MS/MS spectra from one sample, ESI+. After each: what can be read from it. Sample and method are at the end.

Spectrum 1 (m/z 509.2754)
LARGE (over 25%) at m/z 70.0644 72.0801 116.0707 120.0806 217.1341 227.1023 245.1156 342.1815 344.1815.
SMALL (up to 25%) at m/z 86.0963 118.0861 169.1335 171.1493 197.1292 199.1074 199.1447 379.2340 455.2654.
Small ions: 171.1493 C9H19N2O+, 169.1335 C9H17N2O+, 118.0861 C5H12NO2+, 116.0707 C5H10NO2+, 86.0963 C5H12N+, 72.0801 C4H10N+. Commonly read as 86.0963 (leucine or isoleucine immonium), though other structures fit. Retention time: 6.0 min.

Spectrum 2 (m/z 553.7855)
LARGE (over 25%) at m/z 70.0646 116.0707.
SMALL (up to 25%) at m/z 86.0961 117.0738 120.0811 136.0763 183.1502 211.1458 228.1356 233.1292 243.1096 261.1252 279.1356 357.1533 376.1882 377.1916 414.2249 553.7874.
Small ions: 116.0707 C5H10NO2+, 86.0961 C5H12N+, 70.0646 C4H8N+. Commonly read as 86.0961 (leucine or isoleucine immonium), 70.0646 (proline immonium), though other structures fit. Retention time: 6.1 min.

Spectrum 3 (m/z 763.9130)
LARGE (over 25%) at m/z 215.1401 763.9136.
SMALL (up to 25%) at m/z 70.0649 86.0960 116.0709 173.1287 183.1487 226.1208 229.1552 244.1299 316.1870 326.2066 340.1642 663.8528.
Small ions: 173.1287 C8H17N2O2+, 116.0709 C5H10NO2+, 86.0960 C5H12N+, 70.0649 C4H8N+. Commonly read as 86.0960 (leucine or isoleucine immonium), 70.0649 (proline immonium), though other structures fit. Retention time: 6.1 min.

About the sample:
Organism or sample type: Burkholderia
MS platform: impact
Extract: solid-phase extraction
Strain: Burkholderia dolosa AU0645
Medium: LB
Time: 48 h
Dataset: Burkholderia trimethoprim LB
